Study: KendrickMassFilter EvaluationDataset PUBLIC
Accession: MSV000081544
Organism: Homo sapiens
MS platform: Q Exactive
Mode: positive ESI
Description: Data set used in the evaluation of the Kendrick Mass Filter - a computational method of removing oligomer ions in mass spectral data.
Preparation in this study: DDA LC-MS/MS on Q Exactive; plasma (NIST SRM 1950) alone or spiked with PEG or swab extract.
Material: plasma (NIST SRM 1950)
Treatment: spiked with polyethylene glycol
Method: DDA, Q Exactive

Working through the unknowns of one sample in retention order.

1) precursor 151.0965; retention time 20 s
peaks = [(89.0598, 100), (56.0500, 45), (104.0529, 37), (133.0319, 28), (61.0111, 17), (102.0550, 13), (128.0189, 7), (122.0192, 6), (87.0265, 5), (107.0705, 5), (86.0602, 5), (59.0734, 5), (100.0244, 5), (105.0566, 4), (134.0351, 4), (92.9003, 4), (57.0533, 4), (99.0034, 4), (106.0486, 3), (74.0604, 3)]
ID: [M+H]+ of C6H14O4; best candidate, uncertain: Triethylene glycol, OCCOCCOCCO. Some main peaks are unassigned, so the spectrum may be mixed.

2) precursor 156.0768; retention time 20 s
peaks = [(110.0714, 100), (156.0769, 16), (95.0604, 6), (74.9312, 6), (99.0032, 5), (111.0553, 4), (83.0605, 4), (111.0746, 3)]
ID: [M+H]+ of C6H9N3O2, probably histidine, NC(Cc1c[nH]cn1)C(=O)O. Class: Carboxylic acids and derivatives. Confidence 0.77.
Possible structures for C6H9N3O2 [M+H]+ (probability): histidine, NC(Cc1c[nH]cn1)C(=O)O 77%; something else 23%
Peak assignments: 156.0769 = C6H10N3O2+ (precursor); 111.0553 = C5H7N2O+; 110.0714 = C5H8N3+ histidine immonium; 95.0604 = C5H7N2+

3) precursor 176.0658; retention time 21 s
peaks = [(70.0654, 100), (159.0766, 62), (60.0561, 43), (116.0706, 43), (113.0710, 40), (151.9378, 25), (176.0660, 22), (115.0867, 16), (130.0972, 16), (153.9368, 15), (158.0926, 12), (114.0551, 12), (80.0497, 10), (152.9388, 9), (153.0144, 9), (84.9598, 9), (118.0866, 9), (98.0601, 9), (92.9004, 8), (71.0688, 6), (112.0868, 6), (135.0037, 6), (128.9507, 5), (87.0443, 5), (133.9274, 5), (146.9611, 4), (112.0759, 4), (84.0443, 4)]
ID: Fragments with one fitting formula: 113.0710 C5H9N2O+, 98.0601 C5H8NO+.

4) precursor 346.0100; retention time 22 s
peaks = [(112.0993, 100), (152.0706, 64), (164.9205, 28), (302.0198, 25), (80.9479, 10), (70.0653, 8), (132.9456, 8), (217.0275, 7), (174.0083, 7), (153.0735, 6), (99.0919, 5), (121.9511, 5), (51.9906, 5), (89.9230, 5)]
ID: Neutral losses: CO2 to 302.0198. Fragments with one fitting formula: 99.0919 C5H11N2+, 70.0653 C4H8N+.

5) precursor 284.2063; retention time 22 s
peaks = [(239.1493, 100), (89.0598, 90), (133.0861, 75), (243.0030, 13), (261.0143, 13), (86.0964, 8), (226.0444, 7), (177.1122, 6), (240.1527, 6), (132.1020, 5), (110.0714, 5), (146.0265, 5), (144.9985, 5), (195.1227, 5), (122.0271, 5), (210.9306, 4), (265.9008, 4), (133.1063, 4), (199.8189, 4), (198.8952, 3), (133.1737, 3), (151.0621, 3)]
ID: C12H30NO6+; most likely C12H26O6 as [M+NH4]+. No structure assigned. Class: Organooxygen compounds. Confidence 0.89.
Possible structures for C12H26O6 [M+NH4]+ (probability): 3,6,9,12,15-Pentaoxaheptadecan-1-ol, CCOCCOCCOCCOCCOCCO 32%; something else 68%
Peak assignments: 239.1493 = C10H23O6+; 195.1227 = C8H19O5+; 133.0861 = C6H13O3+; 89.0598 = C4H9O2+

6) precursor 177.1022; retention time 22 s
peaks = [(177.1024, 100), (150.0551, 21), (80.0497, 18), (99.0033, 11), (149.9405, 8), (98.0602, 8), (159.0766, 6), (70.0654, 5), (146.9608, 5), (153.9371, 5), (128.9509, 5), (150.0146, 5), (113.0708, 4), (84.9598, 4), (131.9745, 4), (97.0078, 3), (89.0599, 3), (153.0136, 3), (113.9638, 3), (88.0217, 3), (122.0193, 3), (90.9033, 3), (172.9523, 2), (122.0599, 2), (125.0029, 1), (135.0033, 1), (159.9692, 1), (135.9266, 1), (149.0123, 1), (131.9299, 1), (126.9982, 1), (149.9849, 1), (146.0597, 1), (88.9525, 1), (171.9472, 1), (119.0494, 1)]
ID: Best ion formula, uncertain: C10H13N2O+.

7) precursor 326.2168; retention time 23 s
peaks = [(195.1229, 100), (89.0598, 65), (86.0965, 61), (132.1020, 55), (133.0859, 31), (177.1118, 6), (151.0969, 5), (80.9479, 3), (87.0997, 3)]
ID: Tentative formulas, best first: C14H32NO7+ (84% of fragment height). Under C14H32NO7+: assigned ions: 195.1229 C8H19O5+, 177.1118 C8H17O4+, 151.0969 C6H15O4+, 133.0859 C6H13O3+, 89.0598 C4H9O2+.

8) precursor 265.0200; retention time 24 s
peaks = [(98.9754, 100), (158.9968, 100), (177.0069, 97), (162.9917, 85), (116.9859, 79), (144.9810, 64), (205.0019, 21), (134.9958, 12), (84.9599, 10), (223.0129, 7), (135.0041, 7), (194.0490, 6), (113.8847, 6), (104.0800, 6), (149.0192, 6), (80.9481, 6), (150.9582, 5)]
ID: Probably not a sample metabolite as such: calcium adduct ion, CaC5H14O8Na+. Confidence 0.74.

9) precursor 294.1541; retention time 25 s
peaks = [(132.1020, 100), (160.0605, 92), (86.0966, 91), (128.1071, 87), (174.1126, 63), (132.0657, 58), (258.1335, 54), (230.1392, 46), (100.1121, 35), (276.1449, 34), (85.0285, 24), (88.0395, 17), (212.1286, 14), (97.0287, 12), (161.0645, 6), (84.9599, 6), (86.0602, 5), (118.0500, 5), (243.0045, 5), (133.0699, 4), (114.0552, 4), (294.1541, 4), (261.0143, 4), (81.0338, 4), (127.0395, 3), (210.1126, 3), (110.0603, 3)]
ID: [M+H]+ of C12H23NO7; a weak lead is CC(C)CC(NC(C=O)C(O)C(O)C(O)CO)C(=O)O or something close to it. Class: Carboxylic acids and derivatives. Confidence 0.58.
Possible structures for C12H23NO7 [M+H]+ (probability): CC(C)CC(NC(C=O)C(O)C(O)C(O)CO)C(=O)O 58%; CC(C)CC(NC1OC(CO)C(O)C(O)C1O)C(=O)O 10%; something else 32%
Peak assignments: 294.1541 = C12H24NO7+ (precursor); 276.1449 = C12H22NO6+; 258.1335 = C12H20NO5+; 230.1392 = C11H20NO4+; 212.1286 = C11H18NO3+; 174.1126 = C8H16NO3+; 160.0605 = C6H10NO4+; 132.1020 = C6H14NO2+; 132.0657 = C5H10NO3+; 128.1071 = C7H14NO+; 118.0500 = C4H8NO3+; 114.0552 = C5H8NO2+; 100.1121 = C6H14N+; 97.0287 = C5H5O2+; 88.0395 = C3H6NO2+; 86.0966 = C5H12N+; 86.0602 = C4H8NO+; 85.0285 = C4H5O2+

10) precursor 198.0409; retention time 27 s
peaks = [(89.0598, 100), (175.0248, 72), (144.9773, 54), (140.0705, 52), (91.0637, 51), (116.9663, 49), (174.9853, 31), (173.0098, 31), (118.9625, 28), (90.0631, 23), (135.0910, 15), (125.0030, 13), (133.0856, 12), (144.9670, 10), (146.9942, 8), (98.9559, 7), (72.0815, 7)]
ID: Unknown.

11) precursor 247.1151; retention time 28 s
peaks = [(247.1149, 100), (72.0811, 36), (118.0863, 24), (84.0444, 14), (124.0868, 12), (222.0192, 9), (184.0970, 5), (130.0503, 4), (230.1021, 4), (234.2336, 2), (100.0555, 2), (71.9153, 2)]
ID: Fragments with one fitting formula: 124.0868 C6H10N3+, 118.0863 C5H12NO2+, 84.0444 C4H6NO+, 72.0811 C4H10N+. Often a marker: 84.0444 (glutamate or glutamine fragment); isomers are possible.

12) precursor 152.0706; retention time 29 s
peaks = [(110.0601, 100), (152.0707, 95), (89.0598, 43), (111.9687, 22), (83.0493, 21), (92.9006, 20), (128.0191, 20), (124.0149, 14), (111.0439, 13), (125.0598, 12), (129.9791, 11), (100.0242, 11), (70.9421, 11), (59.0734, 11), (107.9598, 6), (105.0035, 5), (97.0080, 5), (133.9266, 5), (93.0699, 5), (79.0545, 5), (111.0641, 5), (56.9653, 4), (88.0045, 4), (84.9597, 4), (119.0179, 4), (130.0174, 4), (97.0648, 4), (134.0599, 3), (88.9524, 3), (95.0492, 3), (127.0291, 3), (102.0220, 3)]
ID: C8H10NO2+; most likely C8H9NO2 as [M+H]+. No structure assigned.

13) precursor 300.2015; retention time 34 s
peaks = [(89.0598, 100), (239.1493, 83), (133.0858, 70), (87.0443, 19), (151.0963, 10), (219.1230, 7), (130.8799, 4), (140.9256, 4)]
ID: [M+NH4]+ of C12H26O7; best candidate, uncertain: Hexaethylene glycol, OCCOCCOCCOCCOCCOCCO. Class: Organooxygen compounds. Confidence 0.53.
Possible structures for C12H26O7 [M+NH4]+ (probability): Hexaethylene glycol, OCCOCCOCCOCCOCCOCCO 53%; CC(O)OCCOCCOCCOCCOCCO 12%; something else 35%
Peak assignments: 239.1493 = C10H23O6+; 219.1230 = C10H19O5+; 151.0963 = C6H15O4+; 133.0858 = C6H13O3+; 89.0598 = C4H9O2+; 87.0443 = C4H7O2+

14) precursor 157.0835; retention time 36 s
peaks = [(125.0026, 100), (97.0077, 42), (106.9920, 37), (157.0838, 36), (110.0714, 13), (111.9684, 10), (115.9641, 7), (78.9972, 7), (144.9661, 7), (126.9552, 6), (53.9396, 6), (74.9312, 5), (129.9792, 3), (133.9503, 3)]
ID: Best ion formula, uncertain: C6H14NaO3+. Some main peaks are unassigned, so the spectrum may be mixed.

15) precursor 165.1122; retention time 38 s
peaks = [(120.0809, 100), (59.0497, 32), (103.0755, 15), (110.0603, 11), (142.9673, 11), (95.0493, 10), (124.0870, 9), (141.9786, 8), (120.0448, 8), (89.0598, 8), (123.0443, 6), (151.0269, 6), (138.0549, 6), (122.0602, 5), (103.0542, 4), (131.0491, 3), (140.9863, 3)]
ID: Fragments with one fitting formula: 124.0870 C6H10N3+, 120.0809 C8H10N+, 103.0755 C5H11O2+, 89.0598 C4H9O2+, 59.0497 C3H7O+. Often a marker: 120.0809 (phenylalanine immonium); isomers are possible.

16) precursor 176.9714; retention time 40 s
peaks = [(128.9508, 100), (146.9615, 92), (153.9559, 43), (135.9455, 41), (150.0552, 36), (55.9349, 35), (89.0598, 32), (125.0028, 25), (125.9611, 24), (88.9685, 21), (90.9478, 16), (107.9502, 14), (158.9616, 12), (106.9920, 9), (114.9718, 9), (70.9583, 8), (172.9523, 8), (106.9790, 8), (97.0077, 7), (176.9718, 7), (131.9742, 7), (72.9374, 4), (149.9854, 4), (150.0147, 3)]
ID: Likely inorganic or metal-containing ion. Confidence 0.80.
